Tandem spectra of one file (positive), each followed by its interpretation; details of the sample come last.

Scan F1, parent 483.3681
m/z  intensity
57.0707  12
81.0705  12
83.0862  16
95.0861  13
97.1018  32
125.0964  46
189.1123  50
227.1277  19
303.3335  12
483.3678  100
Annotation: Fragments with one fitting formula: 125.0964 C8H13O+, 97.1018 C7H13+, 95.0861 C7H11+, 83.0862 C6H11+, 81.0705 C6H9+, 57.0707 C4H9+. Retention 13.7 min.

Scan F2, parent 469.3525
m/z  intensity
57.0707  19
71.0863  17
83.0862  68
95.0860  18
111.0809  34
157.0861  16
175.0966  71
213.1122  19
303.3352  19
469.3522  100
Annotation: Ion formula probably C27H49O6+. Confidence 0.88. Retention 13.7 min.
Peak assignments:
  57.0707 C4H9+
  71.0863 C5H11+
  83.0862 C6H11+
  95.0860 C7H11+
  111.0809 C7H11O+
  157.0861 C8H13O3+
  175.0966 C8H15O4+
  213.1122 C11H17O4+
  469.3522 C27H49O6+ precursor

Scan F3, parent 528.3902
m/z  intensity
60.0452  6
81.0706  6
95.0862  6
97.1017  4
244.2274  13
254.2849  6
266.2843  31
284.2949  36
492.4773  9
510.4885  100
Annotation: Fragments with one fitting formula: 95.0862 C7H11+, 81.0706 C6H9+, 60.0452 C2H6NO+. Retention 13.7 min.

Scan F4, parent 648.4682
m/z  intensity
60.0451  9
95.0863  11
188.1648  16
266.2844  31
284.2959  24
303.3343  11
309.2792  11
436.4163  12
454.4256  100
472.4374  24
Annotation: Mass differences fit C6H8O6 to 472.4374. Tentative formulas, best first: C34H66NO10+ (81% of fragment height). If C34H66NO10+: peaks explained: 472.4374 C28H58NO4+, 454.4256 C28H56NO3+, 436.4163 C28H54NO2+, 309.2792 C20H37O2+, 284.2959 C18H38NO+, 266.2844 C18H36N+, 188.1648 C10H22NO2+, 95.0863 C7H11+. Retention 13.8 min.

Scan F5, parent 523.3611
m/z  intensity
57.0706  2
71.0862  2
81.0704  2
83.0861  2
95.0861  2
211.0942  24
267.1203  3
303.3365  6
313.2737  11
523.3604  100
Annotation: Ion formula probably C28H52NaO7+. Retention 13.8 min.
Peak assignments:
  57.0706 C4H9+
  71.0862 C5H11+
  81.0704 C6H9+
  83.0861 C6H11+
  95.0861 C7H11+
  211.0942 C9H16NaO4+
  267.1203 C12H20NaO5+
  313.2737 C19H37O3+
  523.3604 C28H52NaO7+ precursor

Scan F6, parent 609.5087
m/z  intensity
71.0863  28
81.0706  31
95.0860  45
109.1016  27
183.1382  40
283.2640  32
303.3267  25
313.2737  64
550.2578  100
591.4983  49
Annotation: Ion formula probably C37H69O6+. Confidence 0.84. Retention 13.8 min.
Peak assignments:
  71.0863 C5H11+
  81.0706 C6H9+
  95.0860 C7H11+
  109.1016 C8H13+
  183.1382 C11H19O2+
  283.2640 C18H35O2+
  313.2737 C19H37O3+
  591.4983 C37H67O5+ loss of H2O

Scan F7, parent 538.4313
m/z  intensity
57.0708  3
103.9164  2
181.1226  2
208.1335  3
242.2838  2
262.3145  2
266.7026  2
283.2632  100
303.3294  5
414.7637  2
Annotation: Ion formula probably C28H60NO8+. Confidence 0.68. Retention 13.9 min.
Peak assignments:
  283.2632 C18H35O2+

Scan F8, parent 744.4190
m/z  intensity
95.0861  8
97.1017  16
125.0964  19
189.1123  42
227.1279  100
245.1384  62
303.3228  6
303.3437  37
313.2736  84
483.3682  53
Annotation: Tentatively the lipid SQDG 25:1;O2 (C34H62O14S, [M+NH4]+). Confidence 0.86. Retention 13.9 min.
Peak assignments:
  95.0861 C7H11+
  97.1017 C7H13+
  125.0964 C8H13O+
  189.1123 C9H17O4+
  227.1279 C12H19O4+
  245.1384 C12H21O5+
  313.2736 C19H37O3+

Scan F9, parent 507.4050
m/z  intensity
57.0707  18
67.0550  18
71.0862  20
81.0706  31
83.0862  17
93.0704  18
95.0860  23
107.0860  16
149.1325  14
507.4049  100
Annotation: Ion formula probably C31H55O5+. Retention 14.0 min.
Peak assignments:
  57.0707 C4H9+
  67.0550 C5H7+
  71.0862 C5H11+
  81.0706 C6H9+
  83.0862 C6H11+
  93.0704 C7H9+
  95.0860 C7H11+
  107.0860 C8H11+
  149.1325 C11H17+
  507.4049 C31H55O5+ precursor

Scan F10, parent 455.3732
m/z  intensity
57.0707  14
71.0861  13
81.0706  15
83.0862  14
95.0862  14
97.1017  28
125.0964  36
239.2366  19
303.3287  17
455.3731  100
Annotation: Ion formula probably C27H51O5+. A better scan would help confirm this. Confidence 0.86. Retention 14.1 min.
Peak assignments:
  57.0707 C4H9+
  71.0861 C5H11+
  81.0706 C6H9+
  83.0862 C6H11+
  95.0862 C7H11+
  97.1017 C7H13+
  125.0964 C8H13O+
  455.3731 C27H51O5+ precursor

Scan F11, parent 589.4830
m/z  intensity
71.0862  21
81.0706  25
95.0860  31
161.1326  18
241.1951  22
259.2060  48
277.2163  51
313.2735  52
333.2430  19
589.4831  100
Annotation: Ion formula C37H65O5+; adduct and structure open. Class: Glycerolipids. Confidence 0.99. Retention 14.1 min.
Peak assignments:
  71.0862 C5H11+
  81.0706 C6H9+
  95.0860 C7H11+
  161.1326 C12H17+
  241.1951 C18H25+
  259.2060 C18H27O+
  277.2163 C18H29O2+
  333.2430 C21H33O3+
  589.4831 C37H65O5+ precursor

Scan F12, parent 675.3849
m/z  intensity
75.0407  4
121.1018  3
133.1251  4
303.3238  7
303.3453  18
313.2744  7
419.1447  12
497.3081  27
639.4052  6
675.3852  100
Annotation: Fragments with one fitting formula: 121.1018 C9H13+. Retention 14.1 min.

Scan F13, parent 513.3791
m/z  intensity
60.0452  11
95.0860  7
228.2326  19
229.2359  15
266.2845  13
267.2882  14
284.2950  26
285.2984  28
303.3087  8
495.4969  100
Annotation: Fragments with one fitting formula: 95.0860 C7H11+, 60.0452 C2H6NO+. Retention 14.1 min.

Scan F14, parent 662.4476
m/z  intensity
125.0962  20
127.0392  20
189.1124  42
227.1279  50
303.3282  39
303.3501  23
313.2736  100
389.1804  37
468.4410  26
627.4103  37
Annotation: Fragments with one fitting formula: 127.0392 C6H7O3+, 125.0962 C8H13O+. Retention 14.2 min.

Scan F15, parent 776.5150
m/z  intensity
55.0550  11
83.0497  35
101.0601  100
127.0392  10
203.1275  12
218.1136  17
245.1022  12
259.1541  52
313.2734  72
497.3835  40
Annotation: Ion formula probably C40H74NO13+. Confidence 0.51. Retention 14.2 min.
Peak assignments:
  55.0550 C4H7+
  83.0497 C5H7O+
  101.0601 C5H9O2+
  127.0392 C6H7O3+
  203.1275 C10H19O4+
  245.1022 C11H17O6+
  259.1541 C13H23O5+
  497.3835 C29H53O6+

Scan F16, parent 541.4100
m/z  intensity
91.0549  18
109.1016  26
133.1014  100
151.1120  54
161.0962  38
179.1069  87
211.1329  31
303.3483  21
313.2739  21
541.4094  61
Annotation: Tentative formulas, best first: C31H57O7+ (91% of fragment height). If right, neutral C31H56O7, [M+H]+. If C31H57O7+: assigned ions: 313.2739 C19H37O3+, 211.1329 C12H19O3+, 179.1069 C11H15O2+, 161.0962 C11H13O+, 151.1120 C10H15O+, 133.1014 C10H13+, 109.1016 C8H13+, 91.0549 C7H7+. Retention 14.3 min.

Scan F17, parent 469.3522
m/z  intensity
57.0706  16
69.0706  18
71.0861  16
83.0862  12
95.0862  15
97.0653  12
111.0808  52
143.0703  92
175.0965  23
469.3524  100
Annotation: Ion formula probably C27H49O6+. Retention 14.3 min.
Peak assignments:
  57.0706 C4H9+
  69.0706 C5H9+
  71.0861 C5H11+
  83.0862 C6H11+
  95.0862 C7H11+
  97.0653 C6H9O+
  111.0808 C7H11O+
  143.0703 C7H11O3+
  175.0965 C8H15O4+
  469.3524 C27H49O6+ precursor

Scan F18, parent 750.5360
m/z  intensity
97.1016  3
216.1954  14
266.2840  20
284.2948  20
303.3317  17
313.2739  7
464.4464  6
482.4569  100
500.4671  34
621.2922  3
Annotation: Tentative formulas, best first: C39H76NO12+ (59% of fragment height). Retention 14.3 min.

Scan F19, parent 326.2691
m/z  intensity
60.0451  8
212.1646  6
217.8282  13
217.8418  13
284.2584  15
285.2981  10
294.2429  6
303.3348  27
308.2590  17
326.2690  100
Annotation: Ion formula probably C19H36NO3+. Retention 14.4 min.

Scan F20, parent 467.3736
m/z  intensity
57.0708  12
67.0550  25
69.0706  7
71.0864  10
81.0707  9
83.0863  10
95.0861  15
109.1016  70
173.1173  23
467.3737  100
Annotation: Ion formula probably C28H51O5+. Confidence 0.81. Retention 14.4 min.
Peak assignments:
  57.0708 C4H9+
  67.0550 C5H7+
  69.0706 C5H9+
  71.0864 C5H11+
  81.0707 C6H9+
  83.0863 C6H11+
  95.0861 C7H11+
  109.1016 C8H13+
  173.1173 C9H17O3+
  467.3737 C28H51O5+ precursor

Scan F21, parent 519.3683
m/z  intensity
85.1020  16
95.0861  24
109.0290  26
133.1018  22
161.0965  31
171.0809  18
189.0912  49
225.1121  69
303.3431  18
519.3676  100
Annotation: Ion formula probably C31H51O6+. Confidence 0.85. Retention 14.4 min.
Peak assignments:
  85.1020 C6H13+
  95.0861 C7H11+
  109.0290 C6H5O2+
  133.1018 C10H13+
  161.0965 C11H13O+
  171.0809 C12H11O+
  189.0912 C12H13O2+
  225.1121 C12H17O4+
  519.3676 C31H51O6+ precursor

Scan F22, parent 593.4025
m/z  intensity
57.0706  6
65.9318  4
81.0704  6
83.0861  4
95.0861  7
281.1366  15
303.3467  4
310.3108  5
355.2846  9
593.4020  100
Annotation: Ion formula probably C32H58NaO8+. Confidence 0.61. Retention 14.4 min.
Peak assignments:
  57.0706 C4H9+
  81.0704 C6H9+
  83.0861 C6H11+
  95.0861 C7H11+
  281.1366 C13H22NaO5+
  355.2846 C21H39O4+
  593.4020 C32H58NaO8+ precursor

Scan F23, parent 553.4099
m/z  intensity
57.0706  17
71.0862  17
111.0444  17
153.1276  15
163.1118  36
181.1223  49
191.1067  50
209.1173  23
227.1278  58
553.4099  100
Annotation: Tentative formulas, best first: C32H57O7+ (100% of fragment height). If right, neutral C32H56O7, [M+H]+. If C32H57O7+: peaks explained: 227.1278 C12H19O4+, 209.1173 C12H17O3+, 191.1067 C12H15O2+, 181.1223 C11H17O2+, 163.1118 C11H15O+, 153.1276 C10H17O+, 111.0444 C6H7O2+, 71.0862 C5H11+, 57.0706 C4H9+. Retention 14.5 min.

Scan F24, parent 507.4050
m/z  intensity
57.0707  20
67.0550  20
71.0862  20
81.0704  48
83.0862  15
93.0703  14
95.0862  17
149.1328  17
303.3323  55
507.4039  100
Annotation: Ion formula C31H55O5+; adduct and structure open. Confidence 0.91. Retention 14.5 min.
Peak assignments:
  57.0707 C4H9+
  67.0550 C5H7+
  71.0862 C5H11+
  81.0704 C6H9+
  83.0862 C6H11+
  93.0703 C7H9+
  95.0862 C7H11+
  149.1328 C11H17+
  507.4039 C31H55O5+ precursor

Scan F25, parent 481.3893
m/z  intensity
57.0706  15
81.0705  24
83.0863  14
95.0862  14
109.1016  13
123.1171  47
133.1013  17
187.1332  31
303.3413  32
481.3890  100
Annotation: Ion formula probably C29H53O5+. Confidence 0.63. Retention 14.6 min.
Peak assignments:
  57.0706 C4H9+
  81.0705 C6H9+
  83.0863 C6H11+
  95.0862 C7H11+
  109.1016 C8H13+
  123.1171 C9H15+
  133.1013 C10H13+
  187.1332 C10H19O3+
  481.3890 C29H53O5+ precursor

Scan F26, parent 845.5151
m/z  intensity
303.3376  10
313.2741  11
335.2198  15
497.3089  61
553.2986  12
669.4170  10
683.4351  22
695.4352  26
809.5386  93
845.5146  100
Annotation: Mass differences fit HCl to 809.5386. Retention 14.6 min.

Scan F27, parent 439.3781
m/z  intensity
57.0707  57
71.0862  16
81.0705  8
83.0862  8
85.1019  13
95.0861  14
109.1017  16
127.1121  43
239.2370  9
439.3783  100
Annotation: Ion formula probably C27H51O4+. Retention 14.7 min.
Peak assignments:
  57.0707 C4H9+
  71.0862 C5H11+
  81.0705 C6H9+
  83.0862 C6H11+
  85.1019 C6H13+
  95.0861 C7H11+
  109.1017 C8H13+
  127.1121 C8H15O+
  239.2370 C16H31O+
  439.3783 C27H51O4+ precursor

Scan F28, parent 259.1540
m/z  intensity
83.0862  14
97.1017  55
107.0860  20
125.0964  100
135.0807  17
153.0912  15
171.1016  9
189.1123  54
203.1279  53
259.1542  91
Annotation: C13H23O5+; most likely C13H22O5 as [M+H]+. No structure assigned. Class: Fatty Acyls. Confidence 0.87. Retention 14.8 min.
Peak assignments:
  83.0862 C6H11+
  97.1017 C7H13+
  107.0860 C8H11+
  125.0964 C8H13O+
  135.0807 C9H11O+
  153.0912 C9H13O2+
  171.1016 C9H15O3+ loss of C4H8O2
  189.1123 C9H17O4+ loss of C4H6O
  203.1279 C10H19O4+ loss of C3H4O
  259.1542 C13H23O5+ precursor
Possible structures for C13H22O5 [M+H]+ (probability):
  COC(=O)CCCCCCCC(=O)OCC1CO1 (in silico) (0.05)
  9-[(3-methyloxiran-2-yl)methoxy]-9-oxononanoic acid, CC1OC1COC(=O)CCCCCCCC(=O)O (0.04)
  10-(oxiran-2-ylmethoxy)-10-oxodecanoic acid, O=C(O)CCCCCCCCC(=O)OCC1CO1 (0.03)
  not listed (0.88)

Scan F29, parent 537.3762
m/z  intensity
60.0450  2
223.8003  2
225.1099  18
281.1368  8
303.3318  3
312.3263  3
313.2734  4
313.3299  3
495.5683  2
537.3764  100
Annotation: Ion formula probably C29H54NaO7+. Confidence 0.63. Retention 14.9 min.
Peak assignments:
  225.1099 C10H18NaO4+
  281.1368 C13H22NaO5+
  537.3764 C29H54NaO7+ precursor

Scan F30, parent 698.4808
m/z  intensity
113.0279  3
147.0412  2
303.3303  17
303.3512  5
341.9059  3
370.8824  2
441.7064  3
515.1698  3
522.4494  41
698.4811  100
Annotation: C36H69NNaO10+; most likely C36H69NO10 as [M+Na]+. No structure assigned. Another ion of the same compound would help confirm this. Confidence 0.90. Retention 15.0 min.
Peak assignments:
  147.0412 C7H8NaO2+
  522.4494 C30H61NNaO4+
  698.4811 C36H69NNaO10+ precursor

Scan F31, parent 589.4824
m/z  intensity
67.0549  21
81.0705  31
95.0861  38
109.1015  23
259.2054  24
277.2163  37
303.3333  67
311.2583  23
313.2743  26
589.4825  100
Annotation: Fragments with one fitting formula: 109.1015 C8H13+, 95.0861 C7H11+, 81.0705 C6H9+, 67.0549 C5H7+. Retention 15.2 min.

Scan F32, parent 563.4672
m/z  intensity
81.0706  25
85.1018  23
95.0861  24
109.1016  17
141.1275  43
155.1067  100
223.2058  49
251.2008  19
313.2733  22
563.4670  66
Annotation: Ion formula probably C35H63O5+. Retention 15.2 min.
Peak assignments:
  81.0706 C6H9+
  85.1018 C6H13+
  95.0861 C7H11+
  109.1016 C8H13+
  141.1275 C9H17O+
  155.1067 C9H15O2+
  223.2058 C15H27O+
  251.2008 C16H27O2+
  563.4670 C35H63O5+ precursor

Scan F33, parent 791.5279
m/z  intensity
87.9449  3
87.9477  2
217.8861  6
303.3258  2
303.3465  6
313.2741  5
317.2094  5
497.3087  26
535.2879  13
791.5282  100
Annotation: Ion formula probably C43H76NaO11+. Confidence 0.68. Retention 15.6 min.
Peak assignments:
  313.2741 C19H37O3+
  317.2094 C18H30NaO3+
  497.3087 C25H46NaO8+
  535.2879 C27H44NaO9+
  791.5282 C43H76NaO11+ precursor

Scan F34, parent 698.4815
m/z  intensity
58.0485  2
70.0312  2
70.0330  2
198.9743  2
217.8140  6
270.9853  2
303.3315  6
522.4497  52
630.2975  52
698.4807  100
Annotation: Ion formula C36H69NNaO10+; adduct and structure open. Another ion of the same compound would help confirm this. Retention 15.9 min.

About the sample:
Listed for the study as a whole: Synechococcus, environmental samples
Instrument: Orbitrap QExactive HF
Preparation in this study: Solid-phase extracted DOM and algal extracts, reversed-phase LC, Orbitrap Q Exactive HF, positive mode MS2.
Sample metadata: material: algal extract
Dataset: DOM Interlab-LCMS 2021 - lab15
